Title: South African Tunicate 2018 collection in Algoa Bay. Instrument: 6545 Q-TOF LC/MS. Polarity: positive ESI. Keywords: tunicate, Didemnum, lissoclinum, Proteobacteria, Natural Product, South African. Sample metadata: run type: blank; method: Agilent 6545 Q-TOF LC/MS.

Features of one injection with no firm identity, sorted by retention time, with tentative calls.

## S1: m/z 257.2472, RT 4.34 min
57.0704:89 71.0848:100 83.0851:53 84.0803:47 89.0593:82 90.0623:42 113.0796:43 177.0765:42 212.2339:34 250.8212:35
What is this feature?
Small ions: 89.0593 C4H9O2+, 83.0851 C6H11+, 71.0848 C5H11+, 57.0704 C4H9+. Possible markers: 89.0593 (polyethylene glycol unit). No confident formula. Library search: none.

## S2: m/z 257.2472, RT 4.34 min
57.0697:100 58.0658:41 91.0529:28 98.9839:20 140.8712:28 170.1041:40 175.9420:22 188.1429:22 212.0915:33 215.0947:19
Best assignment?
Small ions: 57.0697 C4H9+. No confident formula. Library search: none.

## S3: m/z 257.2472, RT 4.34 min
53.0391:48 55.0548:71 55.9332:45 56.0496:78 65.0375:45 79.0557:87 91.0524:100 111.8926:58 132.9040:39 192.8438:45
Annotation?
Main product ions: 55.0548 C4H7+, 53.0391 C4H5+. Tentative composition C16H33O2+. Some main peaks are unassigned, so the spectrum may be mixed.

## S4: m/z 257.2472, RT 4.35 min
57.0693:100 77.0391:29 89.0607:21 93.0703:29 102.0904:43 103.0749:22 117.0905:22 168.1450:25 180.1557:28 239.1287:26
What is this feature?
Fragments: 103.0749 C5H11O2+, 93.0703 C7H9+, 57.0693 C4H9+. Likely formula C16H32O2 ([M+H]+, ion C16H33O2+).

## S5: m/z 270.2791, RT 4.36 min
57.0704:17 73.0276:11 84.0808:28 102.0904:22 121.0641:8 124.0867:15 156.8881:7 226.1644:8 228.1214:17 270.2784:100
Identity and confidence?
Peaks explained: 102.0904 C5H12NO+, 84.0808 C5H10N+. The ion is C17H36NO+.

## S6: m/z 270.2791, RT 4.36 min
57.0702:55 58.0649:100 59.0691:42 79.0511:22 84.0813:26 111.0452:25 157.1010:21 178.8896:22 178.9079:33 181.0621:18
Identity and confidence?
Tentative composition C17H36NO+. Some main peaks are unassigned, so the spectrum may be mixed.

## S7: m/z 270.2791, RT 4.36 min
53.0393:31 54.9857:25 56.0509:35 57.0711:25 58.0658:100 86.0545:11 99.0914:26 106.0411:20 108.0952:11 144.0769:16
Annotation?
The ion is C17H36NO+. This scan alone may not settle the call.

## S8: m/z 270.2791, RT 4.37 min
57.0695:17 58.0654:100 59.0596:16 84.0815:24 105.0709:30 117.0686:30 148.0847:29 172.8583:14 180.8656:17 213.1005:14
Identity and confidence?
Tentative composition C17H36NO+.

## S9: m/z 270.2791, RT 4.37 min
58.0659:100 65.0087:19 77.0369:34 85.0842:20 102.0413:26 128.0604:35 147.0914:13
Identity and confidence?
Tentative composition C17H36NO+. Some main peaks are unassigned, so the spectrum may be mixed.

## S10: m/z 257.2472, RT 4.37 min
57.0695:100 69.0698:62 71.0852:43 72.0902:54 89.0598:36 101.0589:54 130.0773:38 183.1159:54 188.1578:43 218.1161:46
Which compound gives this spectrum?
Peaks explained: 101.0589 C5H9O2+, 71.0852 C5H11+, 69.0698 C5H9+, 57.0695 C4H9+. Likely formula C16H32O2 ([M+H]+, ion C16H33O2+).

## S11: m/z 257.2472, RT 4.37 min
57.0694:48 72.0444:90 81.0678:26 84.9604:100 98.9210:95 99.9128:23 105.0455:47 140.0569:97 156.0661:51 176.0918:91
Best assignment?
Tentative composition C16H33O2+. Some main peaks are unassigned, so the spectrum may be mixed.

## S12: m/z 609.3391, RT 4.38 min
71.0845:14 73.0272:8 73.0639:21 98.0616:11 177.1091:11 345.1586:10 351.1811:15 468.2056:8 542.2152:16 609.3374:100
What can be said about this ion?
Tentative composition C34H50NaO8+. This scan alone may not settle the call.

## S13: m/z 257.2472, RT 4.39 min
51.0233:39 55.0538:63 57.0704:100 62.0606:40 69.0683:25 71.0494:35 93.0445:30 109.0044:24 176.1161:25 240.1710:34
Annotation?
Assigned ions: 57.0704 C4H9+, 55.0538 C4H7+, 51.0233 C4H3+. Likely formula C16H32O2 ([M+H]+, ion C16H33O2+). Some main peaks are unassigned, so the spectrum may be mixed.

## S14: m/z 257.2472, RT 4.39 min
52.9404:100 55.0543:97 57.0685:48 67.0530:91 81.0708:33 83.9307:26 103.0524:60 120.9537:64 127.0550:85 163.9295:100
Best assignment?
Fragment formulas: 81.0708 C6H9+, 55.0543 C4H7+. The ion is C16H33O2+. Some main peaks are unassigned, so the spectrum may be mixed.

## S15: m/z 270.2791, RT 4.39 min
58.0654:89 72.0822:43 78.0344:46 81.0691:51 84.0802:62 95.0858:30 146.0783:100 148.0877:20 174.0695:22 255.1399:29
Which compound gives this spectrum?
Peaks explained: 95.0858 C7H11+, 84.0802 C5H10N+, 81.0691 C6H9+, 58.0654 C3H8N+. Tentative composition C17H36NO+.

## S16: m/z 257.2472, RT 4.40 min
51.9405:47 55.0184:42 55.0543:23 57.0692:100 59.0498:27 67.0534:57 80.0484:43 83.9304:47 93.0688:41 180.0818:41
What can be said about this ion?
Peaks explained: 67.0534 C5H7+, 57.0692 C4H9+. Likely formula C16H32O2 ([M+H]+, ion C16H33O2+).
Chance of each structure for C16H32O2 [M+H]+: 0.30 Palmitic acid, CCCCCCCCCCCCCCCC(=O)O; 0.08 Hexyl decanoate, CCCCCCCCCC(=O)OCCCCCC; 0.05 9,13-dimethyltetradecanoic acid, CC(C)CCCC(C)CCCCCCCC(=O)O; 0.57 none of these

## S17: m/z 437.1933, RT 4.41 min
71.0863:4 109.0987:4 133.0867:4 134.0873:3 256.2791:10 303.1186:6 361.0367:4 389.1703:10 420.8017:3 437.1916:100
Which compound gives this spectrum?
Tentative composition C24H30NaO6+. This scan alone may not settle the call.

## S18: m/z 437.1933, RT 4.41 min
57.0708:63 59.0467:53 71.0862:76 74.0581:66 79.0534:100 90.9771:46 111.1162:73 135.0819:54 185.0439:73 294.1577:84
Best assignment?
[M+Na]+ of C24H30O6; a weak lead is Eplerenone, COC(=O)C1CC2=CC(=O)CCC2(C)C23OC2CC2(C)C(CCC24CCC(=O)O4)C13 or something close to it. This scan alone may not settle the call.
Chance of each structure for C24H30O6 [M+Na]+: 0.28 Eplerenone, COC(=O)C1CC2=CC(=O)CCC2(C)C23OC2CC2(C)C(CCC24CCC(=O)O4)C13; 0.72 none of these

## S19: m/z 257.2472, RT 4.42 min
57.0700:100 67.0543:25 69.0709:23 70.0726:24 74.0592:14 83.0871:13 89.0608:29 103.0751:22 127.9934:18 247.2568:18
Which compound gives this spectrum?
Main product ions: 103.0751 C5H11O2+, 67.0543 C5H7+, 57.0700 C4H9+. Likely formula C16H32O2 ([M+H]+, ion C16H33O2+).
Chance of each structure for C16H32O2 [M+H]+: 0.30 Palmitic acid, CCCCCCCCCCCCCCCC(=O)O; 0.16 Methyl pentadecanoate, CCCCCCCCCCCCCCC(=O)OC; 0.08 Hexyl decanoate, CCCCCCCCCC(=O)OCCCCCC; 0.46 none of these

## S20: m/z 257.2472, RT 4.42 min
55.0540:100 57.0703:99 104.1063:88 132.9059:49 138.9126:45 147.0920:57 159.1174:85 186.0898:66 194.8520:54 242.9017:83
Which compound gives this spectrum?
Fragments: 57.0703 C4H9+, 55.0540 C4H7+. Likely formula C16H32O2 ([M+H]+, ion C16H33O2+). Some main peaks are unassigned, so the spectrum may be mixed.

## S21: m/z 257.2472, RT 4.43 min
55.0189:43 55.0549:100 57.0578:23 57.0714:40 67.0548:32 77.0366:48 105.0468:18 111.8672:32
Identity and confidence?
Assigned ions: 67.0548 C5H7+, 55.0549 C4H7+. Likely formula C16H32O2 ([M+H]+, ion C16H33O2+).

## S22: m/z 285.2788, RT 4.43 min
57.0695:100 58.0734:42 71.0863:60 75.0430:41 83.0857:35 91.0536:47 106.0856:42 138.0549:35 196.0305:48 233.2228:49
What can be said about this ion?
Likely formula C18H36O2 ([M+H]+, ion C18H37O2+). Some main peaks are unassigned, so the spectrum may be mixed.

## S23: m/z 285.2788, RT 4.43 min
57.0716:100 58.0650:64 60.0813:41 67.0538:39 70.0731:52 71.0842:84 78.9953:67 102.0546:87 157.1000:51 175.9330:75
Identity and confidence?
Tentative composition C18H37O2+. This scan alone may not settle the call. Some main peaks are unassigned, so the spectrum may be mixed.

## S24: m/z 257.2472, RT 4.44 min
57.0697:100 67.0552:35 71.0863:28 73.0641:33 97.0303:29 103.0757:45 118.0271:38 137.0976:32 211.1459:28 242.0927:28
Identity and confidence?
Peaks explained: 103.0757 C5H11O2+, 73.0641 C4H9O+, 67.0552 C5H7+, 57.0697 C4H9+. Likely formula C16H32O2 ([M+H]+, ion C16H33O2+).

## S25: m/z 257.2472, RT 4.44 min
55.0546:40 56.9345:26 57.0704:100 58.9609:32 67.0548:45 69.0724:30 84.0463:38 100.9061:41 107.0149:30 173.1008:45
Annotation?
Likely formula C16H32O2 ([M+H]+, ion C16H33O2+). Some main peaks are unassigned, so the spectrum may be mixed.

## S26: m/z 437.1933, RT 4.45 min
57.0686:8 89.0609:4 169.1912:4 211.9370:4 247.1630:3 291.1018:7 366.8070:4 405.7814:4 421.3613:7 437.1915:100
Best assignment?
Tentative composition C24H30NaO6+. This scan alone may not settle the call.

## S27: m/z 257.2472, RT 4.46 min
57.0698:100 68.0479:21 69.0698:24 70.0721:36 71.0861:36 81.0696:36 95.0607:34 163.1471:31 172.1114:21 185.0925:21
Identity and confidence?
Likely formula C16H32O2 ([M+H]+, ion C16H33O2+). Some main peaks are unassigned, so the spectrum may be mixed.

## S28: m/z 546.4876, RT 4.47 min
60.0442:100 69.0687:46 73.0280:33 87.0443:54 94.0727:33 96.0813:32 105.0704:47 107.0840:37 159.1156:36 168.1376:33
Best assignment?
Fragment formulas: 87.0443 C4H7O2+, 60.0442 C2H6NO+. Tentative composition C35H64NO3+.

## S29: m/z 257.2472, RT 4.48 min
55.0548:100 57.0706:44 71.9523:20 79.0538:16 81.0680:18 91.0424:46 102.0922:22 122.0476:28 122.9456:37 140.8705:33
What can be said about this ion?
Assigned ions: 79.0538 C6H7+, 57.0706 C4H9+, 55.0548 C4H7+. Likely formula C16H32O2 ([M+H]+, ion C16H33O2+). Some main peaks are unassigned, so the spectrum may be mixed.

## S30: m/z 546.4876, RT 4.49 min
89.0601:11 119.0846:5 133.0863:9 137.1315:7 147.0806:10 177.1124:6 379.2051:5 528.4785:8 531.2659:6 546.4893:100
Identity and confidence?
Precursor loses H2O to 528.4785. Tentative composition C35H64NO3+. This scan alone may not settle the call.

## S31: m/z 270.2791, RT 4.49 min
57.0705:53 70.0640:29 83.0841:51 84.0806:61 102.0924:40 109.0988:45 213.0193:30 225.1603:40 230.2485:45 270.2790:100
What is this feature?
Main product ions: 84.0806 C5H10N+, 57.0705 C4H9+. Likely formula C17H35NO ([M+H]+, ion C17H36NO+).

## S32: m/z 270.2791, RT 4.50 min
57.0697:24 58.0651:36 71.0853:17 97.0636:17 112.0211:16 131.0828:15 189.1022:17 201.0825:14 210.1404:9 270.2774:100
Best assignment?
Fragments: 71.0853 C5H11+, 58.0651 C3H8N+, 57.0697 C4H9+. Tentative composition C17H36NO+.

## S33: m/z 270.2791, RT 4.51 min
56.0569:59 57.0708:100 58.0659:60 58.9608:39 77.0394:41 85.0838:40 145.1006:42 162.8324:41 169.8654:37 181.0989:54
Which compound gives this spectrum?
Tentative composition C17H36NO+. This scan alone may not settle the call. Some main peaks are unassigned, so the spectrum may be mixed.

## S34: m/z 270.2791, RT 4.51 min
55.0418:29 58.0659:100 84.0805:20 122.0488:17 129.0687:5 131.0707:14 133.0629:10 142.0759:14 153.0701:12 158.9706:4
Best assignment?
Fragments: 84.0805 C5H10N+, 58.0659 C3H8N+. Tentative composition C17H36NO+.
